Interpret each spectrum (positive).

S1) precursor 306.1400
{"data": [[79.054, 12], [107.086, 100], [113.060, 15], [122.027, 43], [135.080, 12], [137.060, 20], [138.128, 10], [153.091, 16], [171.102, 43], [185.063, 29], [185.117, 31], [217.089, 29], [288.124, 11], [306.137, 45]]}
Fragments with one fitting formula: 79.054 C6H7+. No formula scored well. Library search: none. RT 4.2 min.

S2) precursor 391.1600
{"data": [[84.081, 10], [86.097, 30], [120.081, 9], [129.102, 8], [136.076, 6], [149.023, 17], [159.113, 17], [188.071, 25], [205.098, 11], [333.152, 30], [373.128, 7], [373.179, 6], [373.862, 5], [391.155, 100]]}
Fragments with one fitting formula: 159.113 C7H15N2O2+, 136.076 C8H10NO+, 129.102 C6H13N2O+, 120.081 C8H10N+, 86.097 C5H12N+, 84.081 C5H10N+. Commonly read as 136.076 (tyrosine immonium), 120.081 (phenylalanine immonium), 86.097 (leucine or isoleucine immonium), though other structures fit. No formula scored well. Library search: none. RT 4.2 min.

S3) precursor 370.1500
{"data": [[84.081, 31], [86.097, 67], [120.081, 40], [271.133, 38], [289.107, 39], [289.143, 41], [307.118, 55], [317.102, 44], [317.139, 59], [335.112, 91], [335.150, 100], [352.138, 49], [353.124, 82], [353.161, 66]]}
Composition C17H24NO8+; not identified further. RT 4.2 min.
Annotated peaks: 289.107 C16H17O5+ | 307.118 C16H19O6+ | 317.102 C17H17O6+ | 335.112 C17H19O7+ | 352.138 C17H22NO7+ | 353.124 C17H21O8+

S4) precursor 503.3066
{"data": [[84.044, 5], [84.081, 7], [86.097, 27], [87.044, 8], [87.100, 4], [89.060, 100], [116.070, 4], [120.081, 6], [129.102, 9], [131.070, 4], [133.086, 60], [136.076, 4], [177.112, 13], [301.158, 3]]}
Fragments with one fitting formula: 133.086 C6H13O3+, 129.102 C6H13N2O+, 120.081 C8H10N+, 89.060 C4H9O2+, 87.044 C4H7O2+, 86.097 C5H12N+, 84.081 C5H10N+, 84.044 C4H6NO+. Commonly read as 133.086 (polyethylene glycol unit), 89.060 (polyethylene glycol unit), 86.097 (leucine or isoleucine immonium), though other structures fit. No formula scored well. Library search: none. RT 4.3 min.

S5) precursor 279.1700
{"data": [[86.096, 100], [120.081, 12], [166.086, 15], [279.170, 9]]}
Likely H-Leu-Phe-OH, CC(C)CC(N)C(=O)NC(Cc1ccccc1)C(=O)O or a close isomer (C15H22N2O3, [M+H]+). Class: Carboxylic acids and derivatives. RT 4.3 min.
Annotated peaks: 86.096 C5H12N+ | 120.081 C8H10N+ | 166.086 C9H12NO2+ | 279.170 C15H23N2O3+ (precursor)
Chance of each structure for C15H22N2O3 [M+H]+: H-Leu-Phe-OH, CC(C)CC(N)C(=O)NC(Cc1ccccc1)C(=O)O 0.38 | H-Ile-Phe, CCC(C)C(N)C(=O)NC(Cc1ccccc1)C(=O)O 0.06 | other 0.56

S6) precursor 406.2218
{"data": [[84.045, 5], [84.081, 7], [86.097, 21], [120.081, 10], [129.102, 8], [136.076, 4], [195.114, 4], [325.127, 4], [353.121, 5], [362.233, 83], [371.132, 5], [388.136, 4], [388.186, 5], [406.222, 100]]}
Best ion formula, uncertain: C22H32NO6+. RT 4.3 min.
Annotated peaks: 84.045 C4H6NO+ | 84.081 C5H10N+ | 86.097 C5H12N+ | 120.081 C8H10N+ | 136.076 C8H10NO+ | 362.233 C21H32NO4+ | 406.222 C22H32NO6+ (precursor)

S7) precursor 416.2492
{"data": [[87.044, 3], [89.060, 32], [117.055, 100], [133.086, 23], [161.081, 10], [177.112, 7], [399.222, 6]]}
[M+NH4]+ of C17H34O10; a weak lead is COC(=O)COCCOCCOCCOCCOCCOCCOCCO or something close to it. Class: Carboxylic acids and derivatives. RT 4.3 min.
Annotated peaks: 89.060 C4H9O2+ | 117.055 C5H9O3+ | 133.086 C6H13O3+ | 161.081 C7H13O4+ | 177.112 C8H17O4+ | 399.222 C17H35O10+
Chance of each structure for C17H34O10 [M+NH4]+: COC(=O)COCCOCCOCCOCCOCCOCCOCCO 0.38 | other 0.62

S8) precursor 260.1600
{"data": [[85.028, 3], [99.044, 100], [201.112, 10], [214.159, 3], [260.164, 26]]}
Fragments with one fitting formula: 99.044 C5H7O2+. Candidate ion formulas, none certain: C11H22N3O4+ (85% of fragment height). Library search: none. RT 4.3 min.

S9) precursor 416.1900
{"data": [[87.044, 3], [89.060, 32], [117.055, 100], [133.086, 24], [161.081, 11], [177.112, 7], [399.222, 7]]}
Best ion formula, uncertain: C19H30NO9+. RT 4.3 min.
Annotated peaks: 89.060 C4H9O2+ | 117.055 C5H9O3+ | 133.086 C6H13O3+ | 161.081 C7H13O4+ | 177.112 C8H17O4+
Chance of each structure for C19H26O9 [M+NH4]+: COC(=O)COCCOCCOCCOCCOC(=O)C(=O)c1ccccc1 0.31 | other 0.69

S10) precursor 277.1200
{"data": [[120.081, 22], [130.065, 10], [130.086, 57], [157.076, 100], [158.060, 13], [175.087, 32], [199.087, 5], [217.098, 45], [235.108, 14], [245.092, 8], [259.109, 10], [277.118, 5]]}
Neutral losses: H2O to 259.109. Fragments with one fitting formula: 157.076 C10H9N2+, 130.086 C6H12NO2+, 130.065 C9H8N+, 120.081 C8H10N+. Commonly read as 120.081 (phenylalanine immonium), though other structures fit. No formula scored well. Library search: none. RT 4.4 min.

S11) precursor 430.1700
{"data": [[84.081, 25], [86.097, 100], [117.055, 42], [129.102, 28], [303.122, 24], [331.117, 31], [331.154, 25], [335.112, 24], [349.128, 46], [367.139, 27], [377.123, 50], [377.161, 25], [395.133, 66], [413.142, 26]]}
Composition C19H28NO10+; not identified further. A better scan would help confirm this. RT 4.4 min.
Annotated peaks: 117.055 C5H9O3+ | 303.122 C17H19O5+ | 331.117 C18H19O6+ | 335.112 C17H19O7+ | 349.128 C18H21O7+ | 367.139 C18H23O8+ | 377.123 C19H21O8+ | 395.133 C19H23O9+

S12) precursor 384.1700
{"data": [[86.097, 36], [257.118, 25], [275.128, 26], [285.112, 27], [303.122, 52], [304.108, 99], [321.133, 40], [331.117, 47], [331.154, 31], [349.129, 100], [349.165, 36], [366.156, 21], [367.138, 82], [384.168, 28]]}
Likely metal adduct ion. RT 4.4 min.

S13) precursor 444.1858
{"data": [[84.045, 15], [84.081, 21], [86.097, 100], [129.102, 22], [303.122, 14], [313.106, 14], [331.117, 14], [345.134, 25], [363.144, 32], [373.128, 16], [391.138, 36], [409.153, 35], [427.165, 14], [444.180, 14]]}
Composition C20H30NO10+; not identified further. A better scan would help confirm this. RT 4.4 min.
Annotated peaks: 303.122 C17H19O5+ | 313.106 C18H17O5+ | 331.117 C18H19O6+ | 345.134 C19H21O6+ | 363.144 C19H23O7+ | 373.128 C20H21O7+

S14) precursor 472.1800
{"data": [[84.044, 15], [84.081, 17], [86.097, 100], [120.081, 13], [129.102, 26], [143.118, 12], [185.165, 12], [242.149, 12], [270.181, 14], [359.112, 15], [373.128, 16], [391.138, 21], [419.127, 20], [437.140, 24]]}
Composition C21H30NO11+; not identified further. A better scan would help confirm this. RT 4.4 min.
Annotated peaks: 359.112 C19H19O7+ | 373.128 C20H21O7+ | 391.138 C20H23O8+

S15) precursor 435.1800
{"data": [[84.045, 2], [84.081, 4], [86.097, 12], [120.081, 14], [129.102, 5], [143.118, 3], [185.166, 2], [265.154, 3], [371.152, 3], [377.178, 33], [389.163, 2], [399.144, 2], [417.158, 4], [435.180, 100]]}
Fragments with one fitting formula: 143.118 C7H15N2O+, 129.102 C6H13N2O+, 120.081 C8H10N+, 86.097 C5H12N+, 84.081 C5H10N+, 84.045 C4H6NO+. Commonly read as 120.081 (phenylalanine immonium), 86.097 (leucine or isoleucine immonium), though other structures fit. No formula scored well. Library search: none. RT 4.5 min.

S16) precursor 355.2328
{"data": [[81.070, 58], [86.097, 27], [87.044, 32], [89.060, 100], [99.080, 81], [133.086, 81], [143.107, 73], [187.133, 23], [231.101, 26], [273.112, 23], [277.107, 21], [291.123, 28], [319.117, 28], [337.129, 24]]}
Fragments with one fitting formula: 143.107 C8H15O2+, 133.086 C6H13O3+, 99.080 C6H11O+, 89.060 C4H9O2+, 87.044 C4H7O2+, 86.097 C5H12N+, 81.070 C6H9+. Commonly read as 133.086 (polyethylene glycol unit), 89.060 (polyethylene glycol unit), 86.097 (leucine or isoleucine immonium), though other structures fit. No formula scored well. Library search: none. RT 4.5 min.

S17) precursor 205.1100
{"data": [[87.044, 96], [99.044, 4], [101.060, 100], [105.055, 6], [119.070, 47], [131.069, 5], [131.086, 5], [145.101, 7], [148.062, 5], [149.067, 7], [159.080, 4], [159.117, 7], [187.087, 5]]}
Fragments with one fitting formula: 159.117 C12H15+, 145.101 C11H13+, 131.086 C10H11+. No formula scored well. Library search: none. RT 4.5 min.

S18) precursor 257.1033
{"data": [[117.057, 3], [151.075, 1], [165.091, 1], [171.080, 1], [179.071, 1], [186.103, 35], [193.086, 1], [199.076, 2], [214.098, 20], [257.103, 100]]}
[M+H]+ of C13H12N4O2, probably Lumiflavin, Cc1cc2nc3c(O)nc(=O)nc-3n(C)c2cc1C. Class: Pteridines and derivatives. RT 4.5 min.
Annotated peaks: 186.103 C11H12N3+ | 214.098 C12H12N3O+ | 257.103 C13H13N4O2+ (precursor)
Chance of each structure for C13H12N4O2 [M+H]+: Lumiflavin, Cc1cc2nc3c(O)nc(=O)nc-3n(C)c2cc1C 0.79 | other 0.21

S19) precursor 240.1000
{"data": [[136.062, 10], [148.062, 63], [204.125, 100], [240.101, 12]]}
Best ion formula, uncertain: C10H15ClN5+. RT 4.5 min.
Annotated peaks: 136.062 C5H6N5+ | 148.062 C6H6N5+ | 204.125 C10H14N5+ | 240.101 C10H15ClN5+ (precursor)

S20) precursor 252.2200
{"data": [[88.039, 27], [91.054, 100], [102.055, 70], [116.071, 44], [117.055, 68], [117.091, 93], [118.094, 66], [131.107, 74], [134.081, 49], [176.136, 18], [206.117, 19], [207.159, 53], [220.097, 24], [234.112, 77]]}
No formula scored well. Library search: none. RT 4.5 min.

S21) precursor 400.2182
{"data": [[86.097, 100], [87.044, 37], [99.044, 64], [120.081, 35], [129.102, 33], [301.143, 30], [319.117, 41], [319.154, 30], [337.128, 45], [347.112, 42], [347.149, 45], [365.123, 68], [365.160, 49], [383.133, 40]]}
Composition C16H34NO10+; not identified further. A better scan would help confirm this. Much of the strong signal is not assigned to this ion. RT 4.5 min.

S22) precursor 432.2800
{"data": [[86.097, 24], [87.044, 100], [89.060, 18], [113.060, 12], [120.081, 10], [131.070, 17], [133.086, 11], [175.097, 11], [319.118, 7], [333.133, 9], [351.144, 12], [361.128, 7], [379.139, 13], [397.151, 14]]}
Best ion formula, uncertain: C18H42NO10+. RT 4.5 min.
Annotated peaks: 87.044 C4H7O2+ | 89.060 C4H9O2+ | 113.060 C6H9O2+ | 131.070 C6H11O3+ | 133.086 C6H13O3+ | 175.097 C8H15O4+

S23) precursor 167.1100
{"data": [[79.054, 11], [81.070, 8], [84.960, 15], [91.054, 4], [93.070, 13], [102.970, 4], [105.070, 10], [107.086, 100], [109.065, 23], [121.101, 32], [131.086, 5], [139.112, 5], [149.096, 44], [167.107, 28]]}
No formula scored well. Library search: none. RT 4.5 min.

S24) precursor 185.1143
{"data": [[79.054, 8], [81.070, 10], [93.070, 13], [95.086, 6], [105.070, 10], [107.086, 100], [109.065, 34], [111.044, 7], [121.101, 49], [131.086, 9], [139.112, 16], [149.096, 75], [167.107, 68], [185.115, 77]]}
Best ion formula, uncertain: C8H18NaO3+. Another ion of the same compound would help confirm this. RT 4.6 min.

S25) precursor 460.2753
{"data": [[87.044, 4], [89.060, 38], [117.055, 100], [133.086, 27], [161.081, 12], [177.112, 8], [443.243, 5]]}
[M+NH4]+ of C19H38O11, probably COC(=O)COCCOCCOCCOCCOCCOCCOCCOCCO. Class: Carboxylic acids and derivatives. RT 4.6 min.
Annotated peaks: 87.044 C4H7O2+ | 89.060 C4H9O2+ from *CCOCCO | 117.055 C5H9O3+ | 133.086 C6H13O3+ from *CCOCCOCCO | 161.081 C7H13O4+ | 177.112 C8H17O4+ from *CCOCCOCCOCCO
Chance of each structure for C19H38O11 [M+NH4]+: COC(=O)COCCOCCOCCOCCOCCOCCOCCOCCO 0.74 | O=C(O)CCOCCOCCOCCOCCOCCOCCOCCOCCO 0.05 | other 0.21

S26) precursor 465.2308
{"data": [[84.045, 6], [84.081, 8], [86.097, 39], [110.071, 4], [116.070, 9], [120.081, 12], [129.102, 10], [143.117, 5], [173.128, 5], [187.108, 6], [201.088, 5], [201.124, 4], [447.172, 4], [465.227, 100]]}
Fragments with one fitting formula: 173.128 C8H17N2O2+, 129.102 C6H13N2O+, 120.081 C8H10N+, 116.070 C5H10NO2+, 110.071 C5H8N3+, 86.097 C5H12N+, 84.081 C5H10N+, 84.045 C4H6NO+. Commonly read as 120.081 (phenylalanine immonium), 86.097 (leucine or isoleucine immonium), 84.081 (lysine or pipecolate immonium), though other structures fit. No formula scored well. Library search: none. RT 4.6 min.

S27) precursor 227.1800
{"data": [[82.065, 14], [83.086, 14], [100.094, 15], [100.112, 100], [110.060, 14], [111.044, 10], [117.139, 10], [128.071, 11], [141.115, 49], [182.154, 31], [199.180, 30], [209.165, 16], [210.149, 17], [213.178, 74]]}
Fragments with one fitting formula: 83.086 C6H11+. No formula scored well. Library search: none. RT 4.6 min.

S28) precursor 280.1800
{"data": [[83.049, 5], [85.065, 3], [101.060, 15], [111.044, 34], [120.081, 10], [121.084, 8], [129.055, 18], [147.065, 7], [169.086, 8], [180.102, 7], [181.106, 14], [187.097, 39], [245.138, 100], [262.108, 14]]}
Fragments with one fitting formula: 120.081 C8H10N+, 101.060 C5H9O2+. No formula scored well. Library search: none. RT 4.6 min.

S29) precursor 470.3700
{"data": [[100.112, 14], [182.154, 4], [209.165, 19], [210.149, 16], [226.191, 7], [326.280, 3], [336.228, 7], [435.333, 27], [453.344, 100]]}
[M+NH4]+ of C24H44N4O4; best candidate, uncertain: O=C1CCCCC(=O)NCCCCCCNC(=O)CCCCC(=O)NCCCCCCN1. Class: Lactams. RT 4.7 min.
Annotated peaks: 100.112 C6H14N+ | 182.154 C11H20NO+ | 209.165 C12H21N2O+ | 210.149 C12H20NO2+ | 226.191 C12H24N3O+ | 435.333 C24H43N4O3+ | 453.344 C24H45N4O4+
Chance of each structure for C24H44N4O4 [M+NH4]+: O=C1CCCCC(=O)NCCCCCCNC(=O)CCCCC(=O)NCCCCCCN1 0.68 | other 0.32

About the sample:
Source given for the study: environmental samples
Instrument: Q Exactive
Study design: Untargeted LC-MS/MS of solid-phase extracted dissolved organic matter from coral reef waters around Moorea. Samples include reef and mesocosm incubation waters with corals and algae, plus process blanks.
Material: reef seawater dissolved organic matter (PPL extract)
Setting: coral reef, Moorea
Extract: solid-phase extraction (PPL)
Study: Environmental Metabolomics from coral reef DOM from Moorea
